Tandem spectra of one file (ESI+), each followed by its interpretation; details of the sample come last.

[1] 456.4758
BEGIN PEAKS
81.070: 4
95.085: 10 C7H11+
109.100: 4
392.423: 4
424.449: 100 C28H58NO+ loss of CH4O
425.453: 26
426.455: 6
456.476: 62 C29H62NO2+ (precursor)
END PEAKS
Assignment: Tentative composition C29H62NO2+. Confidence 0.51. Eluted at 1058 s.

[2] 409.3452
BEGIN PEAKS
95.085: 9 C7H11+
131.085: 6 C10H11+
145.100: 6 C11H13+
169.100: 20 C13H13+
171.116: 9 C13H15+
173.131: 7 C13H17+
183.116: 7 C14H15+
195.116: 7 C15H15+
197.131: 6 C15H17+
209.131: 11 C16H17+
223.147: 12 C17H19+ loss of C12H26O
237.162: 7 C18H21+ loss of C11H24O
249.162: 8
264.186: 16
265.157: 8
265.192: 9 C20H25+ loss of C9H20O
280.181: 11
281.188: 6 C20H25O+ loss of C9H20
391.334: 33 C29H43+ loss of H2O
392.337: 10
407.329: 57
409.344: 100 C29H45O+ (precursor)
END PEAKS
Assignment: Composition C29H45O+; not identified further. Class: Steroids and steroid derivatives. Confidence 0.93. Eluted at 1061 s.

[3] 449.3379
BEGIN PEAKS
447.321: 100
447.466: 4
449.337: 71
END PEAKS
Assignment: Tentative composition C29H46NaO2+. This ion alone may not settle the call. Eluted at 1061 s.

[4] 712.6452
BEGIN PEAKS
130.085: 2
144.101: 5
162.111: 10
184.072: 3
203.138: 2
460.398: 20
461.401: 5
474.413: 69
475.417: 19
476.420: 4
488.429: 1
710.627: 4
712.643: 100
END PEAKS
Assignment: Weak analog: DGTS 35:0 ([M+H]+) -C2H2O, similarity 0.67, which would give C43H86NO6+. Eluted at 1066 s.

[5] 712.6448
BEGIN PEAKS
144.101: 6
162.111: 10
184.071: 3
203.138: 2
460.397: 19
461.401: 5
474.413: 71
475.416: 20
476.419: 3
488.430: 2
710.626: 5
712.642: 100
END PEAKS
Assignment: Formula candidates: C43H86NO6+ 0.67. Under C43H86NO6+: main product ions: 474.413 C27H56NO5+, 460.397 C26H54NO5+, 162.111 C7H16NO3+. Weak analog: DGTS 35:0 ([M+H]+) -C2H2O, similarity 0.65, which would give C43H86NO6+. Eluted at 1069 s.

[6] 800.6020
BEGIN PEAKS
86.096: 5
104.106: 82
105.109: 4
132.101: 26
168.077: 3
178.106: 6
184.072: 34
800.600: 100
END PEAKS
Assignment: Small ions: 104.106 C5H14NO+, 86.096 C5H12N+. Possible markers: 104.106 (choline). Eluted at 1078 s.

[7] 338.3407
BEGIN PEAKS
81.069: 5 C6H9+
83.085: 8 C6H11+
95.085: 5 C7H11+
97.064: 3 C6H9O+
97.100: 8 C7H13+
111.080: 4 C7H11O+
114.091: 5 C6H12NO+
121.100: 4 C9H13+
303.303: 7 C22H39+ loss of H2O + NH3
321.314: 24 C22H41O+ loss of NH3
322.318: 6
338.340: 100 C22H44NO+ (precursor)
END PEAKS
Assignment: Ion C22H44NO+, likely [M+H]+ of C22H43NO; structure open. Confidence 0.90. Eluted at 1083 s.

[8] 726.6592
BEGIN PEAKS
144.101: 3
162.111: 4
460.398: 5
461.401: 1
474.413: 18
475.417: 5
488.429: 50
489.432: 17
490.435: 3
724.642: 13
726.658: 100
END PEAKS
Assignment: Formula candidates: C44H88NO6+ 0.78. Under C44H88NO6+: fragment formulas: 488.429 C28H58NO5+, 474.413 C27H56NO5+, 460.398 C26H54NO5+, 162.111 C7H16NO3+. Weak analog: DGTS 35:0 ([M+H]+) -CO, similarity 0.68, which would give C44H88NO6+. Eluted at 1085 s.

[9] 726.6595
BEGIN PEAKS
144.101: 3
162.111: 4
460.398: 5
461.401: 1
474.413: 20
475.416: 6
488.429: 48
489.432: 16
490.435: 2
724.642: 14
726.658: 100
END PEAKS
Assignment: Formula candidates: C44H88NO6+ 0.76. Under C44H88NO6+: peaks explained: 488.429 C28H58NO5+, 474.413 C27H56NO5+, 460.398 C26H54NO5+, 162.111 C7H16NO3+. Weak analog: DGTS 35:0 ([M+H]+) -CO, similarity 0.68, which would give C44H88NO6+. Eluted at 1086 s.

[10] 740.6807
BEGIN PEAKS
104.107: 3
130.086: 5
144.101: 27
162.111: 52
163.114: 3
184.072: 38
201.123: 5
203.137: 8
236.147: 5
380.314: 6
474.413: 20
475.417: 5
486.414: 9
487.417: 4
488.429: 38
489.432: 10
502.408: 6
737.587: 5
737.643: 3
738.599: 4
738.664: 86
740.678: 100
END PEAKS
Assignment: Formula candidates: C45H90NO6+ 0.26. Eluted at 1088 s.

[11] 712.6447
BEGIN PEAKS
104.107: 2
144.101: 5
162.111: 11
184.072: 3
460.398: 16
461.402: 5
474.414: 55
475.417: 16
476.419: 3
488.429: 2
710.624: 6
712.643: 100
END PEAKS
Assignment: Formula candidates: C43H86NO6+ 0.73. Under C43H86NO6+: fragment formulas: 488.429 C28H58NO5+, 474.414 C27H56NO5+, 460.398 C26H54NO5+, 162.111 C7H16NO3+. Eluted at 1099 s.

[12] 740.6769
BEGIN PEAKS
104.107: 2 C5H14NO+
130.085: 2
144.101: 11 C7H14NO2+
162.111: 21 C7H16NO3+
163.115: 1
184.072: 8
201.122: 2
203.138: 3
236.148: 2
474.414: 24 C27H56NO5+
475.417: 6
486.415: 2
488.429: 55 C28H58NO5+
489.433: 17
490.434: 3
502.409: 1
737.645: 1
738.661: 48
740.675: 100 C45H90NO6+ (precursor)
END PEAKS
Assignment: Tentative composition C45H90NO6+. Eluted at 1103 s.

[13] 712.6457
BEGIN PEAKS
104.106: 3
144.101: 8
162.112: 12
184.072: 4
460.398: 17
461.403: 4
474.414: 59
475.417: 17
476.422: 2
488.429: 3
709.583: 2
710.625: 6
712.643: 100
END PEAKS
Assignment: Formula candidates: C43H86NO6+ 0.69. Under C43H86NO6+: fragments: 488.429 C28H58NO5+, 474.414 C27H56NO5+, 460.398 C26H54NO5+, 162.112 C7H16NO3+. Eluted at 1103 s.

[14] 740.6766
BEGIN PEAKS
100.076: 1
104.106: 5 C5H14NO+
130.085: 2
132.101: 2
144.101: 12 C7H14NO2+
162.111: 20 C7H16NO3+
163.114: 1
184.072: 7
201.123: 2
203.138: 4
236.148: 2
474.414: 24 C27H56NO5+
475.417: 7
486.414: 2
488.429: 67 C28H58NO5+
489.432: 20
490.435: 4
738.661: 41
740.675: 100 C45H90NO6+ (precursor)
END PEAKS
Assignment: Tentative composition C45H90NO6+. Eluted at 1104 s.

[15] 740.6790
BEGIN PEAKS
144.101: 13 C7H14NO2+
162.112: 18 C7H16NO3+
474.413: 13 C27H56NO5+
475.418: 4
488.429: 71 C28H58NO5+
489.433: 18
738.661: 16
740.675: 100 C45H90NO6+ (precursor)
END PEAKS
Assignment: Tentative composition C45H90NO6+. Eluted at 1114 s.

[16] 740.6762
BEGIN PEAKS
144.100: 10 C7H14NO2+
162.112: 19 C7H16NO3+
203.138: 4
474.414: 11 C27H56NO5+
475.418: 4
488.429: 65 C28H58NO5+
489.434: 18
490.435: 4
738.660: 17
740.676: 100 C45H90NO6+ (precursor)
END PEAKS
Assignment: Tentative composition C45H90NO6+. Eluted at 1114 s.

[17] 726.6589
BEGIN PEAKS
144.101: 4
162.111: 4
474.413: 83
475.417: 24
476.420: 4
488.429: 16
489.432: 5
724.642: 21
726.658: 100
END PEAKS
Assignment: Formula candidates: C44H88NO6+ 0.76. Under C44H88NO6+: fragment formulas: 488.429 C28H58NO5+, 474.413 C27H56NO5+, 162.111 C7H16NO3+. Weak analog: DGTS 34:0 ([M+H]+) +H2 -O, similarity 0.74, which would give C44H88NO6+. Eluted at 1117 s.

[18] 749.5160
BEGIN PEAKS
184.072: 100 C5H15NO4P+
185.075: 8
311.257: 6
495.291: 24 C26H44N2O5P+
496.296: 6
749.514: 80 C42H74N2O7P+ (precursor)
END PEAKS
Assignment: A weak lead: SM 37:7;O3, C42H73N2O7P, [M+H]+. Confidence 0.60. Eluted at 1118 s.

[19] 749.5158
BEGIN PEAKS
184.072: 100 C5H15NO4P+
185.075: 6
311.256: 5
495.291: 34 C26H44N2O5P+
496.294: 9
749.514: 77 C42H74N2O7P+ (precursor)
END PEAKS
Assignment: A weak lead: SM 37:7;O3, C42H73N2O7P, [M+H]+. Confidence 0.59. Eluted at 1118 s.

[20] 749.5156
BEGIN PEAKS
184.072: 100 C5H15NO4P+
185.076: 4
311.257: 6
495.291: 27 C26H44N2O5P+
496.295: 6
749.515: 64 C42H74N2O7P+ (precursor)
END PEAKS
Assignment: A weak lead: SM 37:7;O3, C42H73N2O7P, [M+H]+. Confidence 0.59. Eluted at 1119 s.

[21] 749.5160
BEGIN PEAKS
162.110: 3
184.072: 100 C5H15NO4P+
185.075: 6
495.292: 13 C26H44N2O5P+
746.568: 3
749.515: 31 C42H74N2O7P+ (precursor)
END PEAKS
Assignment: A weak lead: SM 37:7;O3, C42H73N2O7P, [M+H]+. Confidence 0.60. Eluted at 1121 s.

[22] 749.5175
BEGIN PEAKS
86.096: 4
124.999: 3
162.111: 3
184.072: 100 C5H15NO4P+
185.075: 6
495.292: 7 C26H44N2O5P+
746.566: 3
749.515: 17 C42H74N2O7P+ (precursor)
END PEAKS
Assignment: A weak lead: SM 37:7;O3, C42H73N2O7P, [M+H]+. Confidence 0.60. Eluted at 1121 s.

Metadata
Organism: Corallistidae (sponge)
Study design: Marine sponges of many genera from several tropical locations were profiled by LC-MS/MS to study bromotyrosine alkaloids and their link to the microbiome. The design is observational, comparing sponge genera, with technical replicate injections per specimen.
Sample metadata: setting: Solomon Islands; method: C18 reversed phase, positive ESI, Bruker ImpactII Qq-TOF; material: frozen sponge tissue; extract: dichloromethane-methanol (1:1)
Data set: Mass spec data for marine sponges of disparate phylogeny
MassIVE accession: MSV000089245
